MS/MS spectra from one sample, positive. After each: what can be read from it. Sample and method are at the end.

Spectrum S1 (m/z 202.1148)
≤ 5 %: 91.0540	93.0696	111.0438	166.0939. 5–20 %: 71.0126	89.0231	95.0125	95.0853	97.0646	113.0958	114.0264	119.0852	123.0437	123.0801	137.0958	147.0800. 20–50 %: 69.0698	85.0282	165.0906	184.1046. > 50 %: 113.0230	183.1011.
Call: Ion C10H17O4+, likely [M+H]+ of C10H16O4; structure open. What was isolated is the M+1 isotope of that ion. Confidence 0.87. RT 2.8 min.

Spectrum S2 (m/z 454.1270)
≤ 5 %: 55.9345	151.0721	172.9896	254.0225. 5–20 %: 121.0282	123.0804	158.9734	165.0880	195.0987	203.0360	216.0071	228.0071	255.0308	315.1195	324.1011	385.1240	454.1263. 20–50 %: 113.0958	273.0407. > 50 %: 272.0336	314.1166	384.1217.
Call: By mass alone: 123.0804 C8H11O+, 113.0958 C7H13O+. Formula: undetermined. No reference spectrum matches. RT 2.8 min.

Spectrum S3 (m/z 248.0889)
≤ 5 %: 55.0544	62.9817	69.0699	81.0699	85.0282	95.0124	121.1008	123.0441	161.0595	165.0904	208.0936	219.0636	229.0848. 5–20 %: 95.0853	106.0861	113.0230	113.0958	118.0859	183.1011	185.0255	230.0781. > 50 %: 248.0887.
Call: Ion C11H15NNaO4+, likely [M+Na]+ of C11H15NO4; structure open. This scan alone may not settle the call. Confidence 0.81. RT 2.8 min.
Assigned peaks: 55.0544 = C4H7+ (C7H8NNaO4 lost); 69.0699 = C5H9+ (C6H6NNaO4 lost); 81.0699 = C6H9+ (C5H6NNaO4 lost); 85.0282 = C4H5O2+ (C7H10NNaO2 lost); 95.0124 = C5H3O2+ (C6H12NNaO2 lost); 95.0853 = C7H11+ (C4H4NNaO4 lost); 106.0861 = C4H12NO2+ (C7H3NaO2 lost); 113.0230 = C5H5O3+ (C6H10NNaO lost); 113.0958 = C7H13O+ (C4H2NNaO3 lost); 118.0859 = C5H12NO2+ (C6H3NaO2 lost); 121.1008 = C9H13+ (C2H2NNaO4 lost); 123.0441 = C7H7O2+ (C4H8NNaO2 lost); 161.0595 = C10H9O2+ (CH6NNaO2 lost); 165.0904 = C10H13O2+ (CH2NNaO2 lost); 183.1011 = C10H15O3+ (CNNaO lost); 230.0781 = C11H13NNaO3+ (H2O lost); 248.0887 = C11H15NNaO4+ (precursor)

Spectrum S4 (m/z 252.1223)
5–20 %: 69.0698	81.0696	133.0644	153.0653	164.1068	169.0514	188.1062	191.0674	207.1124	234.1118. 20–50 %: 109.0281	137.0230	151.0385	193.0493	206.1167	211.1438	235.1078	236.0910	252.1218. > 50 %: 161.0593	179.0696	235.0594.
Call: Ion formula C13H18NO4+; adduct and structure open. Confidence 0.99. RT 2.8 min.
Assigned peaks: 69.0698 = C5H9+ (C8H9NO4 lost); 81.0696 = C6H9+ (C7H9NO4 lost); 109.0281 = C6H5O2+ (C7H13NO2 lost); 133.0644 = C9H9O+ (C4H9NO3 lost); 137.0230 = C7H5O3+ (C6H13NO lost); 151.0385 = C8H7O3+ (C5H11NO lost); 161.0593 = C10H9O2+ (C3H9NO2 lost); 164.1068 = C10H14NO+ (C3H4O3 lost); 169.0514 = C11H7NO+•; 179.0696 = C10H11O3+ (C3H7NO lost); 188.1062 = C12H14NO+ (CH2O2 + H2O lost); 193.0493 = C10H9O4+ (C3H9N lost); 206.1167 = C12H16NO2+ (CH2O2 lost); 234.1118 = C13H16NO3+ (H2O lost); 236.0910 = C12H14NO4+ (CH4 lost); 252.1218 = C13H18NO4+ (precursor)

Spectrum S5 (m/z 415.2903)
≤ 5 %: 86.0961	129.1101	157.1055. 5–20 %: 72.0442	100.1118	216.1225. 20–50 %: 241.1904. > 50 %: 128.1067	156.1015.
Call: Tentative formulas, best first: C20H39N4O5+ (87% of fragment height). If right, neutral C20H38N4O5, [M+H]+. Under C20H39N4O5+: fragments: 241.1904 C13H25N2O2+, 216.1225 C10H18NO4+, 156.1015 C8H14NO2+, 128.1067 C7H14NO+, 100.1118 C6H14N+, 86.0961 C5H12N+, 72.0442 C3H6NO+. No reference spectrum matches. RT 2.8 min.

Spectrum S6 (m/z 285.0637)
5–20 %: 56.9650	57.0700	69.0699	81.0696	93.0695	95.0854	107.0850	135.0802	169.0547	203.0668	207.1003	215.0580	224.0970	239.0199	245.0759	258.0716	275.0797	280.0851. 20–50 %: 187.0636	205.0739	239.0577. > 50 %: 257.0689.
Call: Reads as metal adduct ion. Confidence 0.53. RT 2.8 min.

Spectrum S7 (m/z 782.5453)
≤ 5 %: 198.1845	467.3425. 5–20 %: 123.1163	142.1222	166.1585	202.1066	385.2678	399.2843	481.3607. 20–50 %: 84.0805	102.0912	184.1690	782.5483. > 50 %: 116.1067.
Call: By mass alone: 166.1585 C11H20N+, 142.1222 C8H16NO+, 123.1163 C9H15+, 116.1067 C6H14NO+, 102.0912 C5H12NO+, 84.0805 C5H10N+. Commonly read as 84.0805 (lysine or pipecolate immonium), though other structures fit. Formula: undetermined. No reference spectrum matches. RT 2.8 min.

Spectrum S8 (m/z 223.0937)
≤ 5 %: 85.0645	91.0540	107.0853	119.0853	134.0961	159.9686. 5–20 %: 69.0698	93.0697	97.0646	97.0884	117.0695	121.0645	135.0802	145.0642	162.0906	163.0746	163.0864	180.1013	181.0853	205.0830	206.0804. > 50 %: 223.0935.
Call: Ion C10H16NaO4+, likely [M+Na]+ of C10H16O4; structure open. Confidence 0.77. RT 2.8 min.
Assigned peaks: 69.0698 = C5H9+ (C5H7NaO4 lost); 85.0645 = C5H9O+ (C5H7NaO3 lost); 91.0540 = C7H7+ (C3H9NaO4 lost); 93.0697 = C7H9+ (C3H7NaO4 lost); 97.0646 = C6H9O+ (C4H7NaO3 lost); 107.0853 = C8H11+ (C2H5NaO4 lost); 117.0695 = C9H9+ (CH7NaO4 lost); 119.0853 = C9H11+ (CH5NaO4 lost); 121.0645 = C8H9O+ (C2H7NaO3 lost); 135.0802 = C9H11O+ (CH5NaO3 lost); 145.0642 = C10H9O+ (H7NaO3 lost); 163.0746 = C10H11O2+ (H5NaO2 lost); 181.0853 = C10H13O3+ (H3NaO lost); 205.0830 = C10H14NaO3+ (H2O lost); 223.0935 = C10H16NaO4+ (precursor)

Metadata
Organism: Alternaria
Acquired on: Q Exactive
Study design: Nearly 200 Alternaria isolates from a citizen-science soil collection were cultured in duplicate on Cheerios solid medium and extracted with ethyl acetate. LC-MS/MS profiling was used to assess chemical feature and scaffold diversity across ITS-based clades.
Extract: ethyl acetate
Material: fungal culture extract
Time: 3 weeks
Method: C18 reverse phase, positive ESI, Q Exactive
Dataset: Chemical and Genetic Fungal Diversity
Tags: LCMS, ALTERNARIA
Accession: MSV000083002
